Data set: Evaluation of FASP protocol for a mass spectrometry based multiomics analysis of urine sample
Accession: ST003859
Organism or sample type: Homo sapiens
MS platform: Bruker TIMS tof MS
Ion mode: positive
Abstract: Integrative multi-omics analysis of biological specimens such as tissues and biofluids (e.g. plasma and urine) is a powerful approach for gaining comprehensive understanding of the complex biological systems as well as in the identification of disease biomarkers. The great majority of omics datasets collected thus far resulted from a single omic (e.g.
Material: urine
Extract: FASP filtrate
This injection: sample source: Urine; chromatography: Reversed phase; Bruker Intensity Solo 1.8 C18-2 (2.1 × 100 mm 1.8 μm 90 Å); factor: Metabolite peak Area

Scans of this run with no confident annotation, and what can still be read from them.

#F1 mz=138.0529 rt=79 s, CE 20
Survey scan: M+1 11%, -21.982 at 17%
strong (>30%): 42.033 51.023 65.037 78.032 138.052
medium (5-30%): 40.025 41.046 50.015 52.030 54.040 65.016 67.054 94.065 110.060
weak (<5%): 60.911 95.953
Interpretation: Neutral losses: CO to 110.060, C2H4O2 to 78.032. Candidate ion formulas, none certain: C7H8NO2+, score 0.71. If C7H8NO2+: fragment formulas: 110.060 C6H8NO+, 94.065 C6H8N+, 78.032 C5H4N+, 67.054 C5H7+, 65.037 C5H5+, 51.023 C4H3+, 42.033 C2H4N+.

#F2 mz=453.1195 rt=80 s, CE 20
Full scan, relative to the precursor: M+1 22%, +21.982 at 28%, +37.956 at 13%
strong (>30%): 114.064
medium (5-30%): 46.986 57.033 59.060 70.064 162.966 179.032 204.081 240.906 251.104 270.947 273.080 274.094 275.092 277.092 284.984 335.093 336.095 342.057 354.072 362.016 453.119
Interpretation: Low-mass fragments fit 70.064 C4H8N+, 59.060 C2H7N2+, 57.033 C3H5O+.

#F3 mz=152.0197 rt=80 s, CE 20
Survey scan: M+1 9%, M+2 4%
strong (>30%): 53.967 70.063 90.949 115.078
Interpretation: Ion formula probably C4H7KN3O+. Another ion of the same compound would help confirm this. Much of the strong signal is not assigned to this ion.

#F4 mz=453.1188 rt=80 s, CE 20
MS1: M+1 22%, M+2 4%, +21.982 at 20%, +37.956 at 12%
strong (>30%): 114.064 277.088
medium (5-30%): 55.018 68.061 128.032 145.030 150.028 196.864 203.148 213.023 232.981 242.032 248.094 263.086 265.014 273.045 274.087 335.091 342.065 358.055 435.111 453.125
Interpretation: Neutral losses: C6H8O6 to 277.088. Low-mass fragments fit 114.064 C4H8N3O+, 55.018 C3H3O+. Candidate ion formulas, none certain: C22H21N4O5S+, score 0.44.

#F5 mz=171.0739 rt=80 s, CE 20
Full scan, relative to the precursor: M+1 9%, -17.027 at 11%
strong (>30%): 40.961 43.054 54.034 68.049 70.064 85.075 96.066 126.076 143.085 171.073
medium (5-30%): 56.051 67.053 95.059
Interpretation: Neutral losses: C3H2O3 to 85.075. Low-mass fragments fit 85.075 C4H9N2+, 70.064 C4H8N+, 56.051 C3H6N+, 43.054 C3H7+. Possible markers: 70.064 (proline immonium).

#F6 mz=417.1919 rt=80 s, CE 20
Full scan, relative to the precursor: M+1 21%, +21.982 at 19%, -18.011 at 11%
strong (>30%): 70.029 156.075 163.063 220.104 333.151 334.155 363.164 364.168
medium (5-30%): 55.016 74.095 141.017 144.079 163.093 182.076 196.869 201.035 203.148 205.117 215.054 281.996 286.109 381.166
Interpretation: Neutral losses: 3 H2O to 363.164. Low-mass fragments fit 74.095 C4H12N+, 70.029 C3H4NO+, 55.016 C3H3O+.

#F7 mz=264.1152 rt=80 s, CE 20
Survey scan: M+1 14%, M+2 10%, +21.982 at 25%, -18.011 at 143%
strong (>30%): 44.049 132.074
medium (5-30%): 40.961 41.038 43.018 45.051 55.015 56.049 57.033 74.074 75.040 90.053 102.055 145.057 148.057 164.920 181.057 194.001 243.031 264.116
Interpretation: Neutral losses: C5H8O4 to 132.074. Low-mass fragments fit 90.053 C3H8NO2+, 57.033 C3H5O+, 56.049 C3H6N+, 44.049 C2H6N+, 43.018 C2H3O+, 41.038 C3H5+.

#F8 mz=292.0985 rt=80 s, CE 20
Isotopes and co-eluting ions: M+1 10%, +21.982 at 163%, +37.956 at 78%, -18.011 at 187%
strong (>30%): 43.017 [C2H3O+] 44.049 [C2H6N+] 60.043 [C2H6NO+] 69.032 [C4H5O+] 70.065 [C4H8N+] 94.066 [C6H8N+] 116.069 [C5H10NO2+] 121.027 [C7H5O2+] 123.043 [C7H7O2+] 127.049 142.943 160.035 167.031 174.110 [C8H16NO3+] 196.058 [C9H10NO4+] 197.039
medium (5-30%): 61.028 [C2H5O2+] 120.063 132.044 [C8H6NO+] 154.992 175.042 257.090
Interpretation: Ion formula probably C11H18NO8+. Another ion of the same compound would help confirm this.

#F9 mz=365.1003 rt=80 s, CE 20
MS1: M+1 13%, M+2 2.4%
strong (>30%): 203.049 [C6H12NaO6+] 365.100 [C12H22NaO11+ (precursor)]
medium (5-30%): 185.039 [C6H10NaO5+] 187.055 [C6H12NaO5+]
weak (<5%): 55.933 70.028 90.054 96.043 97.027 114.064 140.057 154.045 164.918 186.042 201.016 205.054 229.120 247.088 249.096 252.045 267.091 328.132
Interpretation: Ion formula probably C12H22NaO11+. A better scan would help confirm this.

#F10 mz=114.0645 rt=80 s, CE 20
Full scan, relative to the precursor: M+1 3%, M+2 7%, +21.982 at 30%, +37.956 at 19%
strong (>30%): 44.049 [C2H6N+]
medium (5-30%): 42.038 43.028
weak (<5%): 55.018 [C3H3O+] 55.053 59.071
Interpretation: Tentatively Creatinine, CN1CC(=O)NC1=N (C4H7N3O, [M+H]+).
Chance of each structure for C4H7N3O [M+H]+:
- Creatinine, CN1CC(=O)NC1=N, p=0.70
- none of these, p=0.30

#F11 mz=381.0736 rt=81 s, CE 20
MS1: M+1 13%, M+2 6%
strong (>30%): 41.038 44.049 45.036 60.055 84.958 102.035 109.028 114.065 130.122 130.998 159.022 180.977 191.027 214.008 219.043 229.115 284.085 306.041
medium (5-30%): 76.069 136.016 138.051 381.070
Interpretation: Neutral losses: C2H5NO2 to 306.041. Low-mass fragments fit 44.049 C2H6N+, 41.038 C3H5+.

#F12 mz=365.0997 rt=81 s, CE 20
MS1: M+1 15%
strong (>30%): 203.050 [C6H12NaO6+] 365.101 [C12H22NaO11+ (precursor)]
medium (5-30%): 73.026 112.017 112.037 144.064 174.891 185.037 204.052 251.108
weak (<5%): 53.038 [C4H5+] 120.068 122.022 171.043 [C11H7O2+] 175.051 187.059 [C8H11O5+] 191.064 193.980 244.076 250.067 251.073
Interpretation: Ion formula probably C12H22NaO11+. A better scan would help confirm this.

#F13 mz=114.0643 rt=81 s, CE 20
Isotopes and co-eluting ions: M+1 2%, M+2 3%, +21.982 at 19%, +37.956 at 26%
strong (>30%): 44.049 [C2H6N+]
medium (5-30%): 41.038 [C3H5+] 42.033 [C2H4N+] 45.052
Interpretation: Tentatively Creatinine, CN1CC(=O)NC1=N (C4H7N3O, [M+H]+).
Chance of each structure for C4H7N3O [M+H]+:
- Creatinine, CN1CC(=O)NC1=N, p=0.67
- none of these, p=0.33

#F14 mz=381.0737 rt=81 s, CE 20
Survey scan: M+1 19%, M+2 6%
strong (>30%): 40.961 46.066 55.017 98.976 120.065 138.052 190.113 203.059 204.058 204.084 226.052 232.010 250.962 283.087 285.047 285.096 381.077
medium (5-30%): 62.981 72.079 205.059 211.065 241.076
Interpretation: Low-mass fragments fit 72.079 C4H10N+, 55.017 C3H3O+, 46.066 C2H8N+.

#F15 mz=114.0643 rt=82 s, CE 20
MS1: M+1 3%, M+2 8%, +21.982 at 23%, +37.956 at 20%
strong (>30%): 44.049 [C2H6N+]
medium (5-30%): 43.018 [C2H3O+] 43.028 56.048 [C3H6N+]
weak (<5%): 53.002 [C3HO+]
Interpretation: [M+H]+ of C4H7N3O, probably Creatinine, CN1CC(=O)NC1=N.
Chance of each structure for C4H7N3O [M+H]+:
- Creatinine, CN1CC(=O)NC1=N, p=0.71
- Cc1[nH]c(N)nc1O (in silico), p=0.03
- none of these, p=0.26
